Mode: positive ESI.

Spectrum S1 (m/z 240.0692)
70.0654 8.76 [C4H8N+]
84.0443 5.05 [C4H6NO+]
84.0809 6.48 [C5H10N+]
129.1025 8.25
135.0678 12.16 [C8H9NO+•]
136.0757 17.55 [C8H10NO+]
151.0215 100.00 [C8H7OS+ loss of C3H7NO2]
240.0689 10.69 [precursor]
ID: Likely formula C11H13NO3S ([M+H]+, ion C11H14NO3S+). Class: Carboxylic acids and derivatives. Retention time: 0.8 min.
Ranked candidates for C11H13NO3S [M+H]+: O=C(O)C1CSC(Cc2ccc(O)cc2)N1 (in silico) (0.17) | other (0.83)

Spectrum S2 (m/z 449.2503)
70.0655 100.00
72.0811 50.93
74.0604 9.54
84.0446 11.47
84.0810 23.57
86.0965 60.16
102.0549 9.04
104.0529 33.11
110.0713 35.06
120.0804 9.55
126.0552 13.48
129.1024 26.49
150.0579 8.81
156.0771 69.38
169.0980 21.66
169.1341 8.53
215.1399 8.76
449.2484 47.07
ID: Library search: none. Formula candidates: C21H33N6O5+, score 0.16. Fragments with one fitting formula: 169.1341 C9H17N2O+, 156.0771 C6H10N3O2+, 129.1024 C6H13N2O+, 126.0552 C6H8NO2+, 120.0804 C8H10N+, 110.0713 C5H8N3+, 102.0549 C4H8NO2+, 86.0965 C5H12N+, 84.0810 C5H10N+, 84.0446 C4H6NO+, 74.0604 C3H8NO+, 72.0811 C4H10N+, 70.0655 C4H8N+. Retention time: 1.8 min.

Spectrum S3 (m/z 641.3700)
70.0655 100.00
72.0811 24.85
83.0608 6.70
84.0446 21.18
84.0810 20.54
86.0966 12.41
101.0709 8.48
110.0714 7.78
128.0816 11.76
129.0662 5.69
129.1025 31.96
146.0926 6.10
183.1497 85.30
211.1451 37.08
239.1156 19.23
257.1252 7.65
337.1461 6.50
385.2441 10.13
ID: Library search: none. No confident formula. Fragments with one fitting formula: 146.0926 C5H12N3O2+, 129.1025 C6H13N2O+, 129.0662 C5H9N2O2+, 128.0816 C5H10N3O+, 110.0714 C5H8N3+, 101.0709 C4H9N2O+, 86.0966 C5H12N+, 84.0810 C5H10N+, 84.0446 C4H6NO+, 83.0608 C4H7N2+, 72.0811 C4H10N+, 70.0655 C4H8N+. Retention time: 2.1 min.

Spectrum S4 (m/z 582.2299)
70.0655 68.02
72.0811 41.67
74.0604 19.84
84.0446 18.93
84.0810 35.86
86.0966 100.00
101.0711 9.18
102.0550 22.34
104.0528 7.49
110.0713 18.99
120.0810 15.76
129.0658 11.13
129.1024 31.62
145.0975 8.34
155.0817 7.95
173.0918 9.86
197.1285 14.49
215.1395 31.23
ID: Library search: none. Formula candidates: C26H36N3O12+, score 0.25. Fragments with one fitting formula: 173.0918 C7H13N2O3+, 155.0817 C7H11N2O2+, 145.0975 C6H13N2O2+, 129.1024 C6H13N2O+, 129.0658 C5H9N2O2+, 120.0810 C8H10N+, 110.0713 C5H8N3+, 102.0550 C4H8NO2+, 101.0711 C4H9N2O+, 86.0966 C5H12N+, 84.0810 C5H10N+, 84.0446 C4H6NO+, 74.0604 C3H8NO+, 72.0811 C4H10N+, 70.0655 C4H8N+. Retention time: 2.8 min.

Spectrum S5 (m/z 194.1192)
58.0657 20.30 [C3H8N+]
111.9687 3.63
135.0442 62.60 [C8H7O2+ loss of C3H9N]
194.1179 100.00 [precursor]
ID: Likely formula C11H15NO2 ([M+H]+, ion C11H16NO2+). Retention time: 4.0 min.
Ranked candidates for C11H15NO2 [M+H]+: Butyl 4-aminobenzoate, CCCCOC(=O)c1ccc(N)cc1 (0.36) | pentyl pyridine-4-carboxylate, CCCCCOC(=O)c1ccncc1 (0.04) | other (0.60)

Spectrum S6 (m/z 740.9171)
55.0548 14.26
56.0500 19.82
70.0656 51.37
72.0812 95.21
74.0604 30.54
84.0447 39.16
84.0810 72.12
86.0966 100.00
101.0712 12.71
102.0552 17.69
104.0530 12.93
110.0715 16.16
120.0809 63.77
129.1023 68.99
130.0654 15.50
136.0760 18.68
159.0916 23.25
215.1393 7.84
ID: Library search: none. No confident formula. Fragments with one fitting formula: 159.0916 C10H11N2+, 136.0760 C8H10NO+, 130.0654 C9H8N+, 129.1023 C6H13N2O+, 120.0809 C8H10N+, 110.0715 C5H8N3+, 102.0552 C4H8NO2+, 101.0712 C4H9N2O+, 86.0966 C5H12N+, 84.0810 C5H10N+, 84.0447 C4H6NO+, 74.0604 C3H8NO+, 72.0812 C4H10N+, 70.0656 C4H8N+, 56.0500 C3H6N+, 55.0548 C4H7+. Retention time: 4.0 min.

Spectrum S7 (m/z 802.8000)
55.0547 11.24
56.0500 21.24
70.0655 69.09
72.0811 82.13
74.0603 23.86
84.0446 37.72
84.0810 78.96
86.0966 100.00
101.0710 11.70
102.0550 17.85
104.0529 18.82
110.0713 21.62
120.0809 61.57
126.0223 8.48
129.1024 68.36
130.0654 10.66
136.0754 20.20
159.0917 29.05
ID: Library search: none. No confident formula. Fragments with one fitting formula: 159.0917 C10H11N2+, 130.0654 C9H8N+, 129.1024 C6H13N2O+, 120.0809 C8H10N+, 110.0713 C5H8N3+, 102.0550 C4H8NO2+, 101.0710 C4H9N2O+, 86.0966 C5H12N+, 84.0810 C5H10N+, 84.0446 C4H6NO+, 74.0603 C3H8NO+, 72.0811 C4H10N+, 70.0655 C4H8N+, 56.0500 C3H6N+, 55.0547 C4H7+. Retention time: 4.0 min.

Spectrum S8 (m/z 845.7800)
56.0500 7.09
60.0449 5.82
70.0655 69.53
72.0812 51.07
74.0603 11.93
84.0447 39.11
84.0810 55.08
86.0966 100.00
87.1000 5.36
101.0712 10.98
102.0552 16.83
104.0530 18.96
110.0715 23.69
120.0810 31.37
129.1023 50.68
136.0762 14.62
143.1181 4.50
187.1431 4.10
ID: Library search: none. No confident formula. Fragments with one fitting formula: 136.0762 C8H10NO+, 129.1023 C6H13N2O+, 120.0810 C8H10N+, 110.0715 C5H8N3+, 102.0552 C4H8NO2+, 101.0712 C4H9N2O+, 86.0966 C5H12N+, 84.0810 C5H10N+, 84.0447 C4H6NO+, 74.0603 C3H8NO+, 72.0812 C4H10N+, 70.0655 C4H8N+, 60.0449 C2H6NO+, 56.0500 C3H6N+. Retention time: 4.4 min.

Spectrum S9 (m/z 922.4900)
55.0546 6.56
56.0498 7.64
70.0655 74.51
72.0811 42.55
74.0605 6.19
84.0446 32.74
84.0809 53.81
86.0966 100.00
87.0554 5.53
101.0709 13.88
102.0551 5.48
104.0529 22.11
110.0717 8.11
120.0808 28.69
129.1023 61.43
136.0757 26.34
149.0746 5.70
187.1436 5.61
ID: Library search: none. No confident formula. Fragments with one fitting formula: 136.0757 C8H10NO+, 129.1023 C6H13N2O+, 120.0808 C8H10N+, 102.0551 C4H8NO2+, 101.0709 C4H9N2O+, 87.0554 C3H7N2O+, 86.0966 C5H12N+, 84.0809 C5H10N+, 84.0446 C4H6NO+, 74.0605 C3H8NO+, 72.0811 C4H10N+, 70.0655 C4H8N+, 56.0498 C3H6N+, 55.0546 C4H7+. Retention time: 4.5 min.

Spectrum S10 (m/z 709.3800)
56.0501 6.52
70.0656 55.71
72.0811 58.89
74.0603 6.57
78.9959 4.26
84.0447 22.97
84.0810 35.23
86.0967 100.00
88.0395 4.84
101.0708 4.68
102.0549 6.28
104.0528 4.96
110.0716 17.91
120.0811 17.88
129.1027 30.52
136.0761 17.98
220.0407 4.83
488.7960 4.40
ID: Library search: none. No confident formula. Fragments with one fitting formula: 136.0761 C8H10NO+, 129.1027 C6H13N2O+, 120.0811 C8H10N+, 110.0716 C5H8N3+, 102.0549 C4H8NO2+, 86.0967 C5H12N+, 84.0810 C5H10N+, 84.0447 C4H6NO+, 74.0603 C3H8NO+, 72.0811 C4H10N+, 70.0656 C4H8N+, 56.0501 C3H6N+. Retention time: 4.6 min.

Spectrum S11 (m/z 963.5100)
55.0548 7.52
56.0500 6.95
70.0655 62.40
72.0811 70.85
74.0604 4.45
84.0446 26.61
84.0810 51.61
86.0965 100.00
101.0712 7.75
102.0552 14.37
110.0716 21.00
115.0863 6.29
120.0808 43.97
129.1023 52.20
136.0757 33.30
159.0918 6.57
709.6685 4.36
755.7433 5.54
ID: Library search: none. No confident formula. Fragments with one fitting formula: 159.0918 C10H11N2+, 136.0757 C8H10NO+, 129.1023 C6H13N2O+, 120.0808 C8H10N+, 115.0863 C5H11N2O+, 110.0716 C5H8N3+, 102.0552 C4H8NO2+, 101.0712 C4H9N2O+, 86.0965 C5H12N+, 84.0810 C5H10N+, 84.0446 C4H6NO+, 72.0811 C4H10N+, 70.0655 C4H8N+, 56.0500 C3H6N+, 55.0548 C4H7+. Retention time: 4.7 min.

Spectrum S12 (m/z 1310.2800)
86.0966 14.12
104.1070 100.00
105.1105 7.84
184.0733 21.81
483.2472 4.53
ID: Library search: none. No confident formula. Fragments with one fitting formula: 104.1070 C5H14NO+, 86.0966 C5H12N+. Retention time: 6.0 min.

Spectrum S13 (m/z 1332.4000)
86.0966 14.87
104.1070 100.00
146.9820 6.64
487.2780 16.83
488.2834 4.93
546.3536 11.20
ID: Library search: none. No confident formula. Fragments with one fitting formula: 104.1070 C5H14NO+, 86.0966 C5H12N+. Retention time: 6.9 min.

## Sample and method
Organism: Mus musculus
Instrument: Q Exactive
Method: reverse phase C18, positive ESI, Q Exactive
Extract: methanol-water (1:1)
Material: duodenum
Project: ABX 3D Mouse Plates 1-16
Keywords: 3DMouse
